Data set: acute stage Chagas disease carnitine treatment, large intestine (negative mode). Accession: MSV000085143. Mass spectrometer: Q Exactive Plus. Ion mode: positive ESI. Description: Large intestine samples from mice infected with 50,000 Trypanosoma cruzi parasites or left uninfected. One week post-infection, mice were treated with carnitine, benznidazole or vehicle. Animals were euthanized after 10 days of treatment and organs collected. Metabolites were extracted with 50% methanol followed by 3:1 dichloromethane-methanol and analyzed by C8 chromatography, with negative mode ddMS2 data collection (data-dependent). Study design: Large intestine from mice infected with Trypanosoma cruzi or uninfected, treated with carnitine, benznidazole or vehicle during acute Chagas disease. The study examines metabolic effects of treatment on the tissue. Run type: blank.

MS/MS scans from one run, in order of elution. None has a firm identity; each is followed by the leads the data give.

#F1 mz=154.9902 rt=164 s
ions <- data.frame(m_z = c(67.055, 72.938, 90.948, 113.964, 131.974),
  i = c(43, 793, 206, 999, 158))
Likely inorganic or metal-containing ion. Confidence 0.80.

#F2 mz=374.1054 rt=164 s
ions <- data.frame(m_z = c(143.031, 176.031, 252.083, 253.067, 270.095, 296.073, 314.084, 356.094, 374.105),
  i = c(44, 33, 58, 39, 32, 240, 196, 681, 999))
C13H21NNaO10+; most likely C13H21NO10 as [M+Na]+. No structure assigned.

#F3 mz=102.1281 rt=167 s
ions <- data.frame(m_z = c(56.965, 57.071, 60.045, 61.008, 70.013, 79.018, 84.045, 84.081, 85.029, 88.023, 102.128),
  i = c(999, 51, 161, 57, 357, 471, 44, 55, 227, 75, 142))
No annotation.

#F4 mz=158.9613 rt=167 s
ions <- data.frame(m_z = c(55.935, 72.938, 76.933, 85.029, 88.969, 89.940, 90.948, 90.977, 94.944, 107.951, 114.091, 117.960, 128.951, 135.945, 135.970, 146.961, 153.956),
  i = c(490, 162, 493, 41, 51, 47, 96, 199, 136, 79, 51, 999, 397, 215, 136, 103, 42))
Likely inorganic or metal-containing ion. Confidence 0.80.

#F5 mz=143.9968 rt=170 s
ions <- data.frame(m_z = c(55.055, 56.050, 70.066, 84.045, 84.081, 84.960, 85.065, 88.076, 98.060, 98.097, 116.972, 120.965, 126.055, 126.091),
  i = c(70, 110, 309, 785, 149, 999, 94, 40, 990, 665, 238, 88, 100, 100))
Unknown.

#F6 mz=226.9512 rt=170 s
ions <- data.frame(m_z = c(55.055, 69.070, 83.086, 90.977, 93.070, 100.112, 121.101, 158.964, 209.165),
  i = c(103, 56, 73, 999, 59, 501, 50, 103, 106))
Probably not a sample metabolite as such: salt cluster ion, C3H3O6Na4+. Confidence 0.97.

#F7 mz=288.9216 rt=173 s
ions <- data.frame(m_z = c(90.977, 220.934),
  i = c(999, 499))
Likely inorganic or metal-containing ion. Confidence 0.65.

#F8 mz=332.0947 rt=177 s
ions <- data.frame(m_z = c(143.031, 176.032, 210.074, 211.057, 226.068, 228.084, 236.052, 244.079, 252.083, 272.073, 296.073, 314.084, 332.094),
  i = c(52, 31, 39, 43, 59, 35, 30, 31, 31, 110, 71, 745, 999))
Tentatively N-acetylneuraminate, CC(=O)NC1C(O)CC(O)(C(=O)O)OC1C(O)C(O)CO (C11H19NO9, [M+Na]+). Likely class: Organooxygen compounds. Confidence 0.67.
Structure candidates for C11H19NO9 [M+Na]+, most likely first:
0.67 N-acetylneuraminate, CC(=O)NC1C(O)CC(O)(C(=O)O)OC1C(O)C(O)CO
0.03 CC(=O)NC1CC(O)(C(=O)O)OC(C(O)C(O)CO)C1O
0.30 other
Peak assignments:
143.031 C4H8NaO4+
210.074 C8H13NNaO4+
211.057 C8H12NaO5+
226.068 C8H13NNaO5+
228.084 C8H15NNaO5+
244.079 C8H15NNaO6+ (C3H4O3 lost)
314.084 C11H17NNaO8+ (H2O lost)
332.094 C11H19NNaO9+ precursor

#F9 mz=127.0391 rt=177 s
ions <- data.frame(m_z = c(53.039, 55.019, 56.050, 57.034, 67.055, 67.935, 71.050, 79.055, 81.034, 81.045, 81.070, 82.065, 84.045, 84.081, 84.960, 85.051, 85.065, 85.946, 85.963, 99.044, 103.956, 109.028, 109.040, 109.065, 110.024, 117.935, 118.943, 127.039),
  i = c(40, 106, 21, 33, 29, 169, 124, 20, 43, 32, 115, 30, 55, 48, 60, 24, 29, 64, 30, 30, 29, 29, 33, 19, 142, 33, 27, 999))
Neutral losses: H2O to 109.028, CO to 99.044, CH2O2 to 81.034, C2H2O3 to 53.039. Fragments with one fitting formula: 109.028 C6H5O2+, 99.044 C5H7O2+, 81.045 C4H5N2+, 81.034 C5H5O+, 79.055 C6H7+, 67.055 C5H7+.

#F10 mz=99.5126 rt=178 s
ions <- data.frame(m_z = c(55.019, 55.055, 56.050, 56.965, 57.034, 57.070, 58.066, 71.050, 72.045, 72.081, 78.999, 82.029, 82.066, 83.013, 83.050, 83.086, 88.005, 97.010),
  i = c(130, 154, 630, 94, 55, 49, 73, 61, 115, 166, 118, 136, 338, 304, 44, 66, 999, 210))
Unknown.

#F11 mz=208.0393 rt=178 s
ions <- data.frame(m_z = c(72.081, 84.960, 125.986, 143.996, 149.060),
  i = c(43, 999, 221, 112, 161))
Likely inorganic or metal-containing ion. Confidence 0.80.

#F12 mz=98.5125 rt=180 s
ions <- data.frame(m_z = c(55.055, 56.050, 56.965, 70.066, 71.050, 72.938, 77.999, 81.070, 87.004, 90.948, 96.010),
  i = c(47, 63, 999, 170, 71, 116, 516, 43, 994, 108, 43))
No confident match or formula.

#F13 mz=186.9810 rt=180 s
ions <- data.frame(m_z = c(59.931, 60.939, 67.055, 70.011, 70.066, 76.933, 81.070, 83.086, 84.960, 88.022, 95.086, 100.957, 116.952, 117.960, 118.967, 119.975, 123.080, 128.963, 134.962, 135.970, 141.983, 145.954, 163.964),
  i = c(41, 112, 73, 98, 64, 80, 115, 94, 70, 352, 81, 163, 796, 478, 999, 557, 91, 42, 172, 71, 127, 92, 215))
Likely inorganic or metal-containing ion. Confidence 0.80.

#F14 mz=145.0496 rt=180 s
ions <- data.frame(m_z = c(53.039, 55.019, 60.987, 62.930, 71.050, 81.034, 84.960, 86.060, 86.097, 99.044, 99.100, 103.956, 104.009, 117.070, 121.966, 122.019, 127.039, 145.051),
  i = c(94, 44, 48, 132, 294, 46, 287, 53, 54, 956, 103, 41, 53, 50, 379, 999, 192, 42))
The ion is C6H9O4+. Much of the strong signal is not assigned to this ion.

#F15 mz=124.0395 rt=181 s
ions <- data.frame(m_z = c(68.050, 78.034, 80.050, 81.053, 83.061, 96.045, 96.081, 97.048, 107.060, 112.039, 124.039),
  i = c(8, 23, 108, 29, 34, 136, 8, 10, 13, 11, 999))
Tentatively nicotinic acid, O=C(O)c1cccnc1 or a related isomer (C6H5NO2, [M+H]+). Likely class: Pyridines and derivatives. Confidence 0.68.
Structure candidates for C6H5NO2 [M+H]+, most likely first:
0.44 nicotinic acid, O=C(O)c1cccnc1
0.56 other
Peak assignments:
68.050 C4H6N+ (C2O2 lost)
78.034 C5H4N+ (CH2O2 lost)
80.050 C5H6N+ (CO2 lost)
96.045 C5H6NO+ (CO lost)
124.039 C6H6NO2+ precursor

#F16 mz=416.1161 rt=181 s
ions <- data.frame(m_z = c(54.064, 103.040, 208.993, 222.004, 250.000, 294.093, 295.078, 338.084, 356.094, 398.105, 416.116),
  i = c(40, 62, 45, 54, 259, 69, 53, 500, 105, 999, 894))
C15H23NNaO11+; most likely C15H23NO11 as [M+Na]+. No structure assigned.

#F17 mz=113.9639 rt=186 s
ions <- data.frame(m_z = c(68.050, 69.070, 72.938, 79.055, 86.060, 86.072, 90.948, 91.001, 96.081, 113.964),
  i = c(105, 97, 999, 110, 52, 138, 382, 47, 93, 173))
Probably not a sample metabolite as such: iron adduct ion, FeC2H4NO+. Confidence 0.97.

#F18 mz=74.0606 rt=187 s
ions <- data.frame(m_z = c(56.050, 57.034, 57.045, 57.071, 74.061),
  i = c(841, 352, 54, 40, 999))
Tentative composition C3H8NO+. Confidence 0.89.
Structure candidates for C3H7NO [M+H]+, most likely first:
0.15 2-aminoprop-2-en-1-ol, C=C(N)CO
0.11 N-Methylacetamide, CNC(C)=O
0.09 Propanamide, CCC(N)=O
0.08 3-aminoprop-2-en-1-ol, NC=CCO
0.07 Aminoacetone, CC(=O)CN
0.50 other
Peak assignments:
56.050 C3H6N+ (H2O lost)
57.034 C3H5O+ (NH3 lost)
74.061 C3H8NO+ precursor

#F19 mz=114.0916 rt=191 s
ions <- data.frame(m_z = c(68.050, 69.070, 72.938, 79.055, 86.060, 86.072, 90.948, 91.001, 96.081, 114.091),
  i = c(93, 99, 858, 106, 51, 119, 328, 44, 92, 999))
C6H12NO+; most likely C6H11NO as [M+H]+. No structure assigned.
